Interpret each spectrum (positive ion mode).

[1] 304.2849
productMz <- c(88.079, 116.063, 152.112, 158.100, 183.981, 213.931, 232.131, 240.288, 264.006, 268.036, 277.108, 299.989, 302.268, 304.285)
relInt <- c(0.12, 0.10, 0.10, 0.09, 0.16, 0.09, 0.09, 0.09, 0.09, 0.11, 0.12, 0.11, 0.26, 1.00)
Best ion formula, uncertain: C17H38NO3+. tR 359 s.

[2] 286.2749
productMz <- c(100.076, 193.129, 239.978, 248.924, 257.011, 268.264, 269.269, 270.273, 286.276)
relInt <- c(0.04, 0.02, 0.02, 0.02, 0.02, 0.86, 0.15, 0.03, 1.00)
Precursor loses H2O to 268.264. Candidate ion formulas, none certain: C17H36NO2+ 0.79. If right, neutral C17H35NO2, [M+H]+. If C17H36NO2+: main product ions: 268.264 C17H34NO+, 100.076 C5H10NO+. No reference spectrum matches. tR 360 s.

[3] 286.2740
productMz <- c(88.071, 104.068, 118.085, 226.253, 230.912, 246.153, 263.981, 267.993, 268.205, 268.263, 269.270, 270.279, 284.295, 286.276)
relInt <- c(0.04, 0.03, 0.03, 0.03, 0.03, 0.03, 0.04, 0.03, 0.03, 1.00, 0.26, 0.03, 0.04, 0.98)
annotation <- c(NA, NA, NA, NA, NA, NA, NA, NA, NA, "C17H34NO+ (H2O lost)", NA, NA, NA, "C17H36NO2+ (precursor)")
C17H36NO2+; most likely C17H35NO2 as [M+H]+. No structure assigned. A better scan would help confirm this. tR 361 s.

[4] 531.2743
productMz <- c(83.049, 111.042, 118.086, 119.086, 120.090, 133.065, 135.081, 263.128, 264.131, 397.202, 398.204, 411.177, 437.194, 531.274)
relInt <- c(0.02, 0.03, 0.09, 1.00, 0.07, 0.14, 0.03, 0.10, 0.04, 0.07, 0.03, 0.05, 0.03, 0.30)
Small ions: 119.086 C9H11+, 118.086 C5H12NO2+. Formula: undetermined. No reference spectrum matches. tR 367 s.

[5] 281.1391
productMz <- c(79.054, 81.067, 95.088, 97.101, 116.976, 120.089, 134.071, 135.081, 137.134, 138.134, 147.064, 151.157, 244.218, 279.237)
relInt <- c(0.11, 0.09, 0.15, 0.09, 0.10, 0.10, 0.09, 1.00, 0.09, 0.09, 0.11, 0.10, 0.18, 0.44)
annotation <- c("C6H7+", NA, NA, "C7H13+", NA, NA, NA, "C9H11O+", NA, NA, NA, NA, NA, NA)
Best ion formula, uncertain: C15H21O5+. tR 367 s.

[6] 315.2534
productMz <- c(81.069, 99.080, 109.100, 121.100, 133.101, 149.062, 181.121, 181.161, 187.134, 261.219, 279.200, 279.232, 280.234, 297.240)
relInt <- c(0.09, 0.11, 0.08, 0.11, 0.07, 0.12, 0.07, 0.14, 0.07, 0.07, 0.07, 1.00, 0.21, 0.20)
annotation <- c("C6H9+", "C6H11O+", NA, NA, "C10H13+", NA, NA, NA, "C10H19O3+", NA, NA, "C18H31O2+ (2 H2O lost)", NA, NA)
C18H35O4+; most likely C18H34O4 as [M+H]+. No structure assigned. tR 368 s.

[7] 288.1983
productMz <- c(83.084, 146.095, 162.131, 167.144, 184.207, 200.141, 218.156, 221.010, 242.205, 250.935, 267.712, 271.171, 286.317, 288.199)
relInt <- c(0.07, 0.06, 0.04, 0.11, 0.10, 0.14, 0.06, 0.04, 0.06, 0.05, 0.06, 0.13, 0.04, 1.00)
Best ion formula, uncertain: C15H30NO2S+. A better scan would help confirm this. tR 369 s.

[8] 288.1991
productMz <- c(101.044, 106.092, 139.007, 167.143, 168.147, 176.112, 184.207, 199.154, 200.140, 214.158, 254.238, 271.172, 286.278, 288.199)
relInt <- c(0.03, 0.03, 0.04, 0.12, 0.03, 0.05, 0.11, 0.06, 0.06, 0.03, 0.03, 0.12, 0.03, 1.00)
Best ion formula, uncertain: C15H30NO2S+. tR 370 s.

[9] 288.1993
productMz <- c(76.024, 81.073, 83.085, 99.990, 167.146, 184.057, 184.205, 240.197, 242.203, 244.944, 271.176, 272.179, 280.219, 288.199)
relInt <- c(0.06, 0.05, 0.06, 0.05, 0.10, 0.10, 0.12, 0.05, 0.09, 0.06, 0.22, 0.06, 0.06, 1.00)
Best ion formula, uncertain: C15H30NO2S+. A better scan would help confirm this. tR 371 s.

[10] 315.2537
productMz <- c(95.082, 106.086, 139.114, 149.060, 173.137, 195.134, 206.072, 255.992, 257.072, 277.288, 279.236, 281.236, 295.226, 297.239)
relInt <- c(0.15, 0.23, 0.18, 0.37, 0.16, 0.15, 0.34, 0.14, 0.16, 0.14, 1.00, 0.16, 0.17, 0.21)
Best ion formula, uncertain: C18H35O4+. Much of the strong signal is not assigned to this ion. tR 374 s.

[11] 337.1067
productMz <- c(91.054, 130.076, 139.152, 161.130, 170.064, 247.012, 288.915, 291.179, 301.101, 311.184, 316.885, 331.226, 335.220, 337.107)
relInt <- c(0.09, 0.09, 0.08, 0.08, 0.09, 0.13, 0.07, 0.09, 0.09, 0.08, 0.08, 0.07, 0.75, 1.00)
Small ions: 91.054 C7H7+. Formula: undetermined. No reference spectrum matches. tR 381 s.

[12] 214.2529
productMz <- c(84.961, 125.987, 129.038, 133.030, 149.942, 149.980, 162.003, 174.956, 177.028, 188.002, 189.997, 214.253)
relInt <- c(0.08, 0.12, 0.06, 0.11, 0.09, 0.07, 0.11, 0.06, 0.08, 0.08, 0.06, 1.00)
Best ion formula, uncertain: C14H32N+. tR 383 s.

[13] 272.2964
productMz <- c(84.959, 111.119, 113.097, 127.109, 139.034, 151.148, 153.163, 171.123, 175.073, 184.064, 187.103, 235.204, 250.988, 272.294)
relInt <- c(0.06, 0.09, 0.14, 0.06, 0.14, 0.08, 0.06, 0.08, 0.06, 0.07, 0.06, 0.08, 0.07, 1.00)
Formula: undetermined. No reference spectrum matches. tR 383 s.

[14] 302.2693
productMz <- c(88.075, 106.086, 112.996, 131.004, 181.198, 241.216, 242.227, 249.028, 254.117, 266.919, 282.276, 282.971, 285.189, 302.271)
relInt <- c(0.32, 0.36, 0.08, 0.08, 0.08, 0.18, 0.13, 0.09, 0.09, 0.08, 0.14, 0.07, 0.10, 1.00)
C17H36NO3+; most likely C17H35NO3 as [M+H]+. No structure assigned. tR 387 s.

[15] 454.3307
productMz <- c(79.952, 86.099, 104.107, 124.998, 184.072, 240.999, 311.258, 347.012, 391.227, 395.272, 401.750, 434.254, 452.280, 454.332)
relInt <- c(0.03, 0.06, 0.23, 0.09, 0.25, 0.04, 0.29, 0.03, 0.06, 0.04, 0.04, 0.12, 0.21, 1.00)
A weak lead: LPC O-14:0, C22H48NO6P, [M+H]+. tR 393 s.

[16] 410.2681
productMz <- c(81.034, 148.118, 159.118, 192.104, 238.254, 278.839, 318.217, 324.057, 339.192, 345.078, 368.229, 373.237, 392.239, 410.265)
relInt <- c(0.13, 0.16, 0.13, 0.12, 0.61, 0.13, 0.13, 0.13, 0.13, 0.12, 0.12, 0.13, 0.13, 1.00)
Small ions: 159.118 C12H15+, 81.034 C5H5O+. Formula: undetermined. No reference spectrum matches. tR 393 s.

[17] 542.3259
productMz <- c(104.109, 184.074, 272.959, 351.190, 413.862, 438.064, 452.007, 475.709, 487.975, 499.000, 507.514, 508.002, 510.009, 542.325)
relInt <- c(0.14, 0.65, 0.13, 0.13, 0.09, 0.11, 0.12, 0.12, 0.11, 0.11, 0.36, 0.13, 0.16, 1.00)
A weak lead: LPC 20:5, C28H48NO7P, [M+H]+. tR 393 s.

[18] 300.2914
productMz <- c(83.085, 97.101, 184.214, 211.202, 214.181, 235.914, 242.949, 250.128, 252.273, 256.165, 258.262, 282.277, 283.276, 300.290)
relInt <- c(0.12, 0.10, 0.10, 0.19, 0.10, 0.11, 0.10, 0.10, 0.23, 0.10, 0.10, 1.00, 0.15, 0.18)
The ion is C18H38NO2+. A better scan would help confirm this. tR 394 s.

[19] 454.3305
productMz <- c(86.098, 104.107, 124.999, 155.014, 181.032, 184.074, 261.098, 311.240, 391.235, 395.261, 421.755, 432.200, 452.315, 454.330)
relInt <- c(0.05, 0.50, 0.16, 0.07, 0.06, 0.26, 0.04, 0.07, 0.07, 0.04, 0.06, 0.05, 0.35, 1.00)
annotation <- c(NA, "C5H14NO+", "C2H6O4P+", NA, NA, "C5H15NO4P+", NA, NA, NA, NA, NA, NA, NA, "C22H49NO6P+ (precursor)")
C22H49NO6P+; most likely C22H48NO6P as [M+H]+. No structure assigned. Likely class: Glycerophospholipids. tR 395 s.

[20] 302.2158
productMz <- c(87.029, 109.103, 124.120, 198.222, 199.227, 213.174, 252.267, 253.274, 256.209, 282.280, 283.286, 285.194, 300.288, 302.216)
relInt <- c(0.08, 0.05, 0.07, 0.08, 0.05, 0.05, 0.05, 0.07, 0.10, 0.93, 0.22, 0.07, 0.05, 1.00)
Best ion formula, uncertain: C16H32NO2S+. A better scan would help confirm this. Much of the strong signal is not assigned to this ion. tR 396 s.

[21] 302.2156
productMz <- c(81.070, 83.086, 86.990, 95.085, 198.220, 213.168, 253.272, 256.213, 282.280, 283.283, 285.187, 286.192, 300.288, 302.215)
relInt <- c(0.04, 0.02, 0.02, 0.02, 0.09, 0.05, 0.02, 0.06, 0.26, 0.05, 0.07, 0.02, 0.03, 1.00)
Best ion formula, uncertain: C16H32NO2S+. A better scan would help confirm this. tR 397 s.

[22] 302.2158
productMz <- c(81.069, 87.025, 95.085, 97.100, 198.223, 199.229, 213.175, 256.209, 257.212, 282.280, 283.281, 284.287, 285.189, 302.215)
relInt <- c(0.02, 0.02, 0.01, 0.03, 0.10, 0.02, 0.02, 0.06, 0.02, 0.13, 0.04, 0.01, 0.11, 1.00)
annotation <- c("C6H9+", NA, NA, NA, "C13H28N+", NA, NA, "C15H30NS+ (CH2O2 lost)", NA, NA, NA, NA, "C16H29O2S+ (NH3 lost)", "C16H32NO2S+ (precursor)")
Best ion formula, uncertain: C16H32NO2S+. tR 398 s.
Structure candidates for C16H31NO2S [M+H]+, most likely first: 2-dodecyl-1,3-thiazolidine-4-carboxylic acid, CCCCCCCCCCCCC1NC(C(=O)O)CS1 0.22; other 0.78

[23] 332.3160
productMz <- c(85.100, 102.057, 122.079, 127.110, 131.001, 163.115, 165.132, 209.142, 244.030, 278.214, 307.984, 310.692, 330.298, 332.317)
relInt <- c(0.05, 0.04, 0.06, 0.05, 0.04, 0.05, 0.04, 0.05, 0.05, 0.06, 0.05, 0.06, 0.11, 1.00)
Best ion formula, uncertain: C19H42NO3+. A better scan would help confirm this. tR 399 s.

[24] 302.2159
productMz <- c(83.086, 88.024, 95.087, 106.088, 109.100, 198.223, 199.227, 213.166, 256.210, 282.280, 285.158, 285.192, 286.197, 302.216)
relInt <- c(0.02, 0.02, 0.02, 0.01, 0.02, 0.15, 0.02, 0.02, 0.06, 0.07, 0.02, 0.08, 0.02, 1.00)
Best ion formula, uncertain: C16H32NO2S+. A better scan would help confirm this. tR 399 s.

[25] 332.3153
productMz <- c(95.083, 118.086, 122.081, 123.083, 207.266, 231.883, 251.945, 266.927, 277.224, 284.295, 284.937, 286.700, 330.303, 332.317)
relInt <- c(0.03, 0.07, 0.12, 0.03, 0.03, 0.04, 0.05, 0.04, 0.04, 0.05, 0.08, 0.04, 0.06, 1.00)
Best ion formula, uncertain: C19H42NO3+. A better scan would help confirm this. tR 400 s.

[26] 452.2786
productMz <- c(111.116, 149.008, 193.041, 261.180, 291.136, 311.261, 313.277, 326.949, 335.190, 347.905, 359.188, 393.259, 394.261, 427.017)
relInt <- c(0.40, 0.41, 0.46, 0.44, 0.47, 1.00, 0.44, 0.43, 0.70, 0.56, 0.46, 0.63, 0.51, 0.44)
Best ion formula, uncertain: C21H43NO7P+. A better scan would help confirm this. tR 400 s.

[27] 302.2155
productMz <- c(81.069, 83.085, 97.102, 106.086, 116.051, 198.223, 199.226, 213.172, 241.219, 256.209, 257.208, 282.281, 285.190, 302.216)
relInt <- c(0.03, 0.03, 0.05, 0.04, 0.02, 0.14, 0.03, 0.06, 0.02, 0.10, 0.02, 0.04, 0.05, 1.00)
annotation <- c(NA, "C6H11+", "C7H13+", "C4H12NO2+", NA, "C13H28N+", NA, NA, NA, "C15H30NS+ (CH2O2 lost)", NA, NA, NA, "C16H32NO2S+ (precursor)")
Best ion formula, uncertain: C16H32NO2S+. A better scan would help confirm this. tR 401 s.
Structure candidates for C16H31NO2S [M+H]+, most likely first: 2-dodecyl-1,3-thiazolidine-4-carboxylic acid, CCCCCCCCCCCCC1NC(C(=O)O)CS1 0.14; other 0.86

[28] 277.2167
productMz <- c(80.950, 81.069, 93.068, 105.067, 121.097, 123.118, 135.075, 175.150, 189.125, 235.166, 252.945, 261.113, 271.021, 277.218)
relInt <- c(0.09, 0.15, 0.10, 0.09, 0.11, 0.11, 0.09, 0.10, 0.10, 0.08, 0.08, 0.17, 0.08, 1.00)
Best ion formula, uncertain: C18H29O2+. This spectrum alone may not be enough to confirm it. tR 401 s.

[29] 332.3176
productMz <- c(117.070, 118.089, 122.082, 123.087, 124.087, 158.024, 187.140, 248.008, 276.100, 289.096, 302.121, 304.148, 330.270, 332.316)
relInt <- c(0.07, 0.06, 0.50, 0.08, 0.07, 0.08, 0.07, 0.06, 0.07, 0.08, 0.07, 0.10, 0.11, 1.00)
Best ion formula, uncertain: C19H42NO3+. A better scan would help confirm this. tR 401 s.

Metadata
Organism: Mus musculus
Acquired on: Bruker impact HD (Q-TOF)
Material: maternal small intestine
Time: embryonic day 17.5
Dataset: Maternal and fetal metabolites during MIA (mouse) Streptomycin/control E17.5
